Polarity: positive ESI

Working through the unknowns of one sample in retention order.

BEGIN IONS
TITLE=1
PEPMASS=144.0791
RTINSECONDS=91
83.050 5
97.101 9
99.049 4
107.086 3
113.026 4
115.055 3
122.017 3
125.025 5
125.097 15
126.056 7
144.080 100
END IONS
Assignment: Small ions: 107.086 C8H11+, 83.050 C5H7O+. No confident formula. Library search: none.

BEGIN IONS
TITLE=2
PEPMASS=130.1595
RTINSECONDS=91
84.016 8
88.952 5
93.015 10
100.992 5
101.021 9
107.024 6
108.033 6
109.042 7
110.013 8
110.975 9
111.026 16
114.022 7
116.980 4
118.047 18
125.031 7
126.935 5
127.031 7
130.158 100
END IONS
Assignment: Best ion formula, uncertain: C8H20N+. A better scan would help confirm this.

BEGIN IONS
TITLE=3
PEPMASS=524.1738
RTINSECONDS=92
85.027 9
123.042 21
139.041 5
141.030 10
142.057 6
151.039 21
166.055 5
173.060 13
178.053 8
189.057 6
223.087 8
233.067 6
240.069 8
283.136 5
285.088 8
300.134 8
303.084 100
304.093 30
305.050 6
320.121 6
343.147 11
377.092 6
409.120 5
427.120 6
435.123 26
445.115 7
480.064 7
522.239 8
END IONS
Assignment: Best ion formula, uncertain: C24H30NO12+. A better scan would help confirm this.

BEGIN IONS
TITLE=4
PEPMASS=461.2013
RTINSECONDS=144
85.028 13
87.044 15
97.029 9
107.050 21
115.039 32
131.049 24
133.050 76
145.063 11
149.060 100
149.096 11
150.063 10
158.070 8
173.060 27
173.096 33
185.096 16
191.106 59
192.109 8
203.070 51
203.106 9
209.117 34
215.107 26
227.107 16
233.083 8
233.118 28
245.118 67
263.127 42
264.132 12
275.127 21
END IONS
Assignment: [M+H]+ of C21H32O11; probably CC(CCc1ccc(O)cc1)OC1OC(COC2OCC(O)(CO)C2O)C(O)C(O)C1O or a near isomer. Class: Fatty Acyls.
Peak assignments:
  85.028: C4H5O2+
  87.044: C4H7O2+
  97.029: C5H5O2+
  107.050: C7H7O+
  115.039: C5H7O3+
  131.049: C9H7O+
  133.050: C5H9O4+
  149.060: C9H9O2+
  149.096: C10H13O+
  173.060: C11H9O2+
  173.096: C12H13O+
  185.096: C13H13O+
  191.106: C12H15O2+
  203.070: C12H11O3+
  203.106: C13H15O2+
  209.117: C12H17O3+
  215.107: C14H15O2+
  227.107: C15H15O2+
  233.118: C14H17O3+
  245.118: C15H17O3+
  263.127: C15H19O4+
Chance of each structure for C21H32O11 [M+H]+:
  0.10 CC(CCc1ccc(O)cc1)OC1OC(COC2OCC(O)(CO)C2O)C(O)C(O)C1O
  0.90 other

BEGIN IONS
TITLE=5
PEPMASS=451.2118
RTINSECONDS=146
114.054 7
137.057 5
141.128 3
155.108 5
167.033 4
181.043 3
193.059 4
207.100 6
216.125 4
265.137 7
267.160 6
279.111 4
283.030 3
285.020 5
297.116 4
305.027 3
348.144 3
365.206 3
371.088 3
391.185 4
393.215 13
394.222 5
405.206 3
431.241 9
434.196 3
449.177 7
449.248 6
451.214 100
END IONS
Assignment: Mass differences fit CH2O2 to 405.206. Small ions: 141.128 C9H17O+, 114.054 C5H8NO2+. No confident formula. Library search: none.

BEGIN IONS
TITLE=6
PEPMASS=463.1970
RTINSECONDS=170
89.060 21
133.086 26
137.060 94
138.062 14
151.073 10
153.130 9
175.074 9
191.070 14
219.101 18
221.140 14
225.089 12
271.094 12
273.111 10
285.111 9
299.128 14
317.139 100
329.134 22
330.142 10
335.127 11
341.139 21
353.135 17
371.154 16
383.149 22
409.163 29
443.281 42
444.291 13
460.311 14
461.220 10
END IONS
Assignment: Best ion formula, uncertain: C24H31O9+.
Peak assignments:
  89.060: C4H9O2+
  133.086: C6H13O3+
  137.060: C8H9O2+
  191.070: C11H11O3+
  219.101: C13H15O3+
  273.111: C16H17O4+
  285.111: C17H17O4+
  299.128: C18H19O4+
  317.139: C18H21O5+
  335.127: C21H19O4+
  341.139: C20H21O5+
  383.149: C22H23O6+ loss of C2H8O3
  409.163: C24H25O6+ loss of 3 H2O

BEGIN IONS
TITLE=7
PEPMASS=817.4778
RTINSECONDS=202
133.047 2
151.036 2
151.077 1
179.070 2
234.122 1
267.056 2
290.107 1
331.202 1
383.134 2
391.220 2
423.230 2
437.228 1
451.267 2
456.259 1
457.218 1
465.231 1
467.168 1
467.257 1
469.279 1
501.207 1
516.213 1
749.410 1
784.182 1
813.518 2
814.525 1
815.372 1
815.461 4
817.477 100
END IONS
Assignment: Best ion formula, uncertain: C38H73O18+. Another ion of the same compound would help confirm this.

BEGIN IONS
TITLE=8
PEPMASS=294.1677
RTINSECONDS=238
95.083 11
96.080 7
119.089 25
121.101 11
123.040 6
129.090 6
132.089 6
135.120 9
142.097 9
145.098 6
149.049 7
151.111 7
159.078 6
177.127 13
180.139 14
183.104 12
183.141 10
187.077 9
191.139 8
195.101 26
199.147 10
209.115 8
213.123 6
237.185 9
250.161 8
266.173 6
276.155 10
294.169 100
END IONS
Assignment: Best ion formula, uncertain: C14H25NNaO4+.
Peak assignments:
  96.080: C6H10N+
  121.101: C9H13+
  129.090: C7H13O2+
  151.111: C10H15O+
  159.078: C9H12NaO+
  177.127: C12H17O+
  180.139: C11H18NO+
  195.101: C11H15O3+ loss of C3H10NNaO
  209.115: C10H18NaO3+ loss of C4H7NO
  266.173: C13H25NNaO3+ loss of CO
  276.155: C14H23NNaO3+ loss of H2O
  294.169: C14H25NNaO4+ precursor

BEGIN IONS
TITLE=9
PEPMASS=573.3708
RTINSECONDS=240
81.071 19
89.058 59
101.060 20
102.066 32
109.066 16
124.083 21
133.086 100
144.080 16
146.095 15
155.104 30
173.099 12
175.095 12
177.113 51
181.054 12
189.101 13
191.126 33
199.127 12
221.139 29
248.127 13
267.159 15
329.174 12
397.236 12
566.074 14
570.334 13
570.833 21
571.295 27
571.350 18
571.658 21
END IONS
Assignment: Small ions: 133.086 C6H13O3+, 101.060 C5H9O2+. No confident formula. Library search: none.

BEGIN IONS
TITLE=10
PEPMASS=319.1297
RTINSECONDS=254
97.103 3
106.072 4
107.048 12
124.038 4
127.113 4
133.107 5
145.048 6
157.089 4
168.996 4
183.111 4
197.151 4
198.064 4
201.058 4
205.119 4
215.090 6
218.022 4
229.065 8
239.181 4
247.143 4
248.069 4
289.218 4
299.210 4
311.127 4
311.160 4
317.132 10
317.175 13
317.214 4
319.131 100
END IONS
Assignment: The ion is C19H20NaO3+. Another ion of the same compound would help confirm this.

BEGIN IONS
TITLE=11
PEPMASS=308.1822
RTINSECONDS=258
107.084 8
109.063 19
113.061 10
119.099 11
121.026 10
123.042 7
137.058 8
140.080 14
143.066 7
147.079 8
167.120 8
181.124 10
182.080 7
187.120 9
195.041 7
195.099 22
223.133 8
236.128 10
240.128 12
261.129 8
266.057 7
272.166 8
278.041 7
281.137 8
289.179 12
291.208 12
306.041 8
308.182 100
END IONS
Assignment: Best ion formula, uncertain: C15H27NNaO4+. Another ion of the same compound would help confirm this.

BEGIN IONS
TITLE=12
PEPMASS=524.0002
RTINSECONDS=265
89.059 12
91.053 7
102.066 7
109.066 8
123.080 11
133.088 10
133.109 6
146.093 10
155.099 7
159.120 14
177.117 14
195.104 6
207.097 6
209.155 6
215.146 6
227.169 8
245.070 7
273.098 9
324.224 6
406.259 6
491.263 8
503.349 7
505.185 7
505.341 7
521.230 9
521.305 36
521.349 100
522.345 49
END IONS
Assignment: Small ions: 89.059 C4H9O2+. No confident formula. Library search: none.

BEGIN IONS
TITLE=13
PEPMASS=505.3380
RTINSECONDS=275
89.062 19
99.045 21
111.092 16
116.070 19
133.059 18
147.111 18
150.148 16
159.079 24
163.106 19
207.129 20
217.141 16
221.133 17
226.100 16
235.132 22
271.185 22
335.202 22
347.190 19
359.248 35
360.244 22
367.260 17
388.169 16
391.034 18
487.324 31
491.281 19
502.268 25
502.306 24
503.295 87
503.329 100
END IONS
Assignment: Small ions: 116.070 C5H10NO2+, 111.092 C6H11N2+. No confident formula. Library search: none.

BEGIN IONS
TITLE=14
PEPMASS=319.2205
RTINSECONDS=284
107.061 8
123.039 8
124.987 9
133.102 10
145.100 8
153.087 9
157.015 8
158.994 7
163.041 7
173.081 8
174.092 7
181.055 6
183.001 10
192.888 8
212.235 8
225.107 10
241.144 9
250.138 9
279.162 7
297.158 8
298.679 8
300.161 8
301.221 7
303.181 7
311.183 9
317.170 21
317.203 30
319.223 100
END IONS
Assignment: Small ions: 145.100 C11H13+, 133.102 C10H13+, 107.061 C6H7N2+. No confident formula. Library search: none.

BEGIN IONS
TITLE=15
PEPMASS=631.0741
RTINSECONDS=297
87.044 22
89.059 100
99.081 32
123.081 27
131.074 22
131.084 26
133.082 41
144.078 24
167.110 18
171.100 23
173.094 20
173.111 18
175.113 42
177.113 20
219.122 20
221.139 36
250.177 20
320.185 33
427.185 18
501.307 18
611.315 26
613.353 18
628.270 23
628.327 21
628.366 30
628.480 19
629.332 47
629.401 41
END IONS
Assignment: Small ions: 123.081 C8H11O+, 99.081 C6H11O+, 89.059 C4H9O2+, 87.044 C4H7O2+. No confident formula. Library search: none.

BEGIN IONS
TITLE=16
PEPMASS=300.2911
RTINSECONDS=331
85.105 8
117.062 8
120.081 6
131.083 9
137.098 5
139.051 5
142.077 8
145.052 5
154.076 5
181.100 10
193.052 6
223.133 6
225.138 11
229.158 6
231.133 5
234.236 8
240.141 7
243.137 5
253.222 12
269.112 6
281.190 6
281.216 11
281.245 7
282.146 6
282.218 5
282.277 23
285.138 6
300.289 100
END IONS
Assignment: Best ion formula, uncertain: C18H38NO2+. A better scan would help confirm this.

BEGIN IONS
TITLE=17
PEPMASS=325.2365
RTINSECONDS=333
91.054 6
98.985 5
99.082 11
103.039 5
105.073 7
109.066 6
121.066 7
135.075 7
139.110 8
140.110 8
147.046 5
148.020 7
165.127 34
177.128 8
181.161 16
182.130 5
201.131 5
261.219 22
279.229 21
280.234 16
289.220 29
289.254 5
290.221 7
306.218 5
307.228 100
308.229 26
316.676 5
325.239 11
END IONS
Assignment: The ion is C19H33O4+. A better scan would help confirm this.

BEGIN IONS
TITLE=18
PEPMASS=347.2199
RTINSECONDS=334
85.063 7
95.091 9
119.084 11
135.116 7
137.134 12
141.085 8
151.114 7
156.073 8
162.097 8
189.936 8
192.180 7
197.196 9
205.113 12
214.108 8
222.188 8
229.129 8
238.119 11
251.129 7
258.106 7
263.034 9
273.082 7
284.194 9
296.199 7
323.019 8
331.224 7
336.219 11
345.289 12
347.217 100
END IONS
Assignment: The ion is C19H32NaO4+. Another ion of the same compound would help confirm this.

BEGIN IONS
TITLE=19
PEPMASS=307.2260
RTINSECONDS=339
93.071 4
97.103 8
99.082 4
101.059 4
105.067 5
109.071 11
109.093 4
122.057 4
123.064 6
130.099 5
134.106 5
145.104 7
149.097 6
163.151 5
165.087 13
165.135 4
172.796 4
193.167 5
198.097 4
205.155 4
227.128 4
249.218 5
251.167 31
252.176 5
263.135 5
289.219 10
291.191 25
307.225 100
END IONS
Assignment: Best ion formula, uncertain: C19H31O3+.
